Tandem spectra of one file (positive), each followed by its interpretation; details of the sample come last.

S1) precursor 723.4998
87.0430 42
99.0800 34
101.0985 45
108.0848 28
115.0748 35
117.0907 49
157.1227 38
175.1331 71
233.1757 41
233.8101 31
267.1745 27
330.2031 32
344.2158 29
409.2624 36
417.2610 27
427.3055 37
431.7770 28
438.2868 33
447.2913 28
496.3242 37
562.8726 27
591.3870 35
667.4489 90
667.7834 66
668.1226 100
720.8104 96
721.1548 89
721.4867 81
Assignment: By mass alone: 157.1227 C9H17O2+, 117.0907 C6H13O2+. No confident formula. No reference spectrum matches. RT = 9.5 min

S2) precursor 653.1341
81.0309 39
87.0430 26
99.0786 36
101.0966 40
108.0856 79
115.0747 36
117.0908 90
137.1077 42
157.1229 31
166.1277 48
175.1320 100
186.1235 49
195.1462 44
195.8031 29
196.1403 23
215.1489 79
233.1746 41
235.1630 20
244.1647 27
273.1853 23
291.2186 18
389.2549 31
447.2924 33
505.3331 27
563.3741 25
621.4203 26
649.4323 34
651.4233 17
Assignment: By mass alone: 137.1077 C8H13N2+, 117.0908 C6H13O2+, 101.0966 C6H13O+. No confident formula. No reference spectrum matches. RT = 9.5 min

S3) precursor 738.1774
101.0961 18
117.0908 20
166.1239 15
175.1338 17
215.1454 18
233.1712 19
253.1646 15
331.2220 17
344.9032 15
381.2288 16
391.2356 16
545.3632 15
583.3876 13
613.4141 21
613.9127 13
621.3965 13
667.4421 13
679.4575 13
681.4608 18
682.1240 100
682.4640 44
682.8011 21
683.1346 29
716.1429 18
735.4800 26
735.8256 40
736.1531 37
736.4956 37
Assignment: By mass alone: 117.0908 C6H13O2+, 101.0961 C6H13O+. No confident formula. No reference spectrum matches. RT = 9.5 min

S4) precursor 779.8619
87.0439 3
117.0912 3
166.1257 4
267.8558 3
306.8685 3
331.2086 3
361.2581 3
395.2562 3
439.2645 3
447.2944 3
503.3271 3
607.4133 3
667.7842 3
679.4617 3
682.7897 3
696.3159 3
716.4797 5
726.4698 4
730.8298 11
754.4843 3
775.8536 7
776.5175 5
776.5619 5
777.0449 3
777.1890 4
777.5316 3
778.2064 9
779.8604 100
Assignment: By mass alone: 117.0912 C6H13O2+, 87.0439 C4H7O2+. No confident formula. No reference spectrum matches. RT = 9.6 min

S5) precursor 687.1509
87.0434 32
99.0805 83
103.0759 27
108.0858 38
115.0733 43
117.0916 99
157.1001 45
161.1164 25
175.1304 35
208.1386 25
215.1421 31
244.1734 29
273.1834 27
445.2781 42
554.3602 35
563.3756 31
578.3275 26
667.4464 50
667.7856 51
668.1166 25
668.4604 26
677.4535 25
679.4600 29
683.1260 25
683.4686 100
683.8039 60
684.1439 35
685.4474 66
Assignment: By mass alone: 103.0759 C5H11O2+, 99.0805 C6H11O+, 87.0434 C4H7O2+. No confident formula. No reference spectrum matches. RT = 9.6 min

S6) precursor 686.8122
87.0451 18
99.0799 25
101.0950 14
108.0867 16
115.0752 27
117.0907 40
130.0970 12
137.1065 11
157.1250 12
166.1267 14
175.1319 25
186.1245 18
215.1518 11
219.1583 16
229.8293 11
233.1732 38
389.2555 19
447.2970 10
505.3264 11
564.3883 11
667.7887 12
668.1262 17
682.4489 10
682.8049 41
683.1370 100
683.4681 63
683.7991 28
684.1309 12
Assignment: By mass alone: 137.1065 C8H13N2+, 130.0970 C5H12N3O+, 117.0907 C6H13O2+, 115.0752 C6H11O2+. No confident formula. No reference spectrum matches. RT = 9.6 min

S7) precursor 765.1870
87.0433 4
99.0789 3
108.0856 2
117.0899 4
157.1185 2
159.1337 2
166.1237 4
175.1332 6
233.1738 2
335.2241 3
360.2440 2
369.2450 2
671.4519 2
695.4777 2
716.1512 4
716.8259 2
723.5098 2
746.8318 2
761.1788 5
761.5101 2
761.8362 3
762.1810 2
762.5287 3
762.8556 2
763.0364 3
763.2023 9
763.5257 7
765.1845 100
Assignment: Ion formula probably C32H38NaO20+. A better scan would help confirm this. RT = 9.6 min

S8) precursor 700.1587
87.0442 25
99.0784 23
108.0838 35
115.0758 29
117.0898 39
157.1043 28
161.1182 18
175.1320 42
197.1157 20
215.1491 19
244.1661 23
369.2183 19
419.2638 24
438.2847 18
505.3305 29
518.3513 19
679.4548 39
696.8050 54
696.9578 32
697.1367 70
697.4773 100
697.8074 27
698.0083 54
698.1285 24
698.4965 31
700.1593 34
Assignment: By mass alone: 115.0758 C6H11O2+, 87.0442 C4H7O2+. No confident formula. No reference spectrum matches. RT = 9.7 min

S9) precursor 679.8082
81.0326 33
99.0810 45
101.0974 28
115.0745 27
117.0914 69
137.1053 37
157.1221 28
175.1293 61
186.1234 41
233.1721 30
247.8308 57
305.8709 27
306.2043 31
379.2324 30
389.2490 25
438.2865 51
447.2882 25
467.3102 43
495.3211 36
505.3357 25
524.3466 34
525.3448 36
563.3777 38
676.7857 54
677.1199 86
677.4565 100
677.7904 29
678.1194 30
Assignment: By mass alone: 157.1221 C9H17O2+, 117.0914 C6H13O2+, 99.0810 C6H11O+. No confident formula. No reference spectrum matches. RT = 9.7 min

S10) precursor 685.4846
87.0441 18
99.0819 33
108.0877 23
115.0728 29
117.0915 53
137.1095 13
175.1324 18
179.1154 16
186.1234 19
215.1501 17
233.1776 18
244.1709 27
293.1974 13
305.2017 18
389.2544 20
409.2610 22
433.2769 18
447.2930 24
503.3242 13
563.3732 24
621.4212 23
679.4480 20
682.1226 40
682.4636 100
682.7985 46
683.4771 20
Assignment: By mass alone: 117.0915 C6H13O2+, 87.0441 C4H7O2+. No confident formula. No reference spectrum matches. RT = 9.7 min

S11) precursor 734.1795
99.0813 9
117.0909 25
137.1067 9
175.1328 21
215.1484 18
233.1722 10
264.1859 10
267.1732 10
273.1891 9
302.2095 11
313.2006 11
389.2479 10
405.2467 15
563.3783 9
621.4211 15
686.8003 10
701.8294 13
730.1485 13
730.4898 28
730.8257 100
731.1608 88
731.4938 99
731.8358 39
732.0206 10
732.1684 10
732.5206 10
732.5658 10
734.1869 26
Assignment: By mass alone: 137.1067 C8H13N2+, 117.0909 C6H13O2+. No confident formula. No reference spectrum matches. RT = 9.8 min

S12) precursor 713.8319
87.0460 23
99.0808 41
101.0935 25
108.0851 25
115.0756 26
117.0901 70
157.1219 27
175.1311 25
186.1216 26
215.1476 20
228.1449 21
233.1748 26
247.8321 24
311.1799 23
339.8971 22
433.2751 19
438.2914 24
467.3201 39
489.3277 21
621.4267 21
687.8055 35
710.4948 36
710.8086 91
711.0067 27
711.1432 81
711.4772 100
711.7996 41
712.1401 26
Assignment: By mass alone: 157.1219 C9H17O2+, 115.0756 C6H11O2+, 99.0808 C6H11O+. No confident formula. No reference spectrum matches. RT = 9.8 min

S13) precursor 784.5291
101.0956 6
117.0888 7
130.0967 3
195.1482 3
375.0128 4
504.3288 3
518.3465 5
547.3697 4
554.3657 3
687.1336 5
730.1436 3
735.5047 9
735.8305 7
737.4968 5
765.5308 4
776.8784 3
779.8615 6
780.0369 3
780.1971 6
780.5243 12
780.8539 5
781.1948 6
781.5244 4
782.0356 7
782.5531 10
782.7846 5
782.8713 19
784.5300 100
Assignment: By mass alone: 130.0967 C5H12N3O+. No confident formula. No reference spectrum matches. RT = 9.8 min

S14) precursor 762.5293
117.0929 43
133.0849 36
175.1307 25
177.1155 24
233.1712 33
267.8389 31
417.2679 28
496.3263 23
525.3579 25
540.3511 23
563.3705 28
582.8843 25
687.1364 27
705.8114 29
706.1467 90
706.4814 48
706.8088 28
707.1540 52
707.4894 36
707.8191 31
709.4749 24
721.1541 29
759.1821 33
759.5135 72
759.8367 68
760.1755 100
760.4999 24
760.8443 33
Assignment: Ion formula probably C40H77NO10P+. A better scan would help confirm this. Some main peaks are unassigned, so the spectrum may be mixed. RT = 9.9 min

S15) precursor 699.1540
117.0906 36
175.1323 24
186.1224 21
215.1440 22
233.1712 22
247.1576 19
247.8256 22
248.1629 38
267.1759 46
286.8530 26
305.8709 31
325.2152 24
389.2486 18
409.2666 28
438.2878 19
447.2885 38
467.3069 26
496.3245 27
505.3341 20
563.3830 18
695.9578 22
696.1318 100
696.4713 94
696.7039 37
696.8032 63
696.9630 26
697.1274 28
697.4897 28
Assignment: No confident formula. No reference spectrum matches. RT = 9.9 min
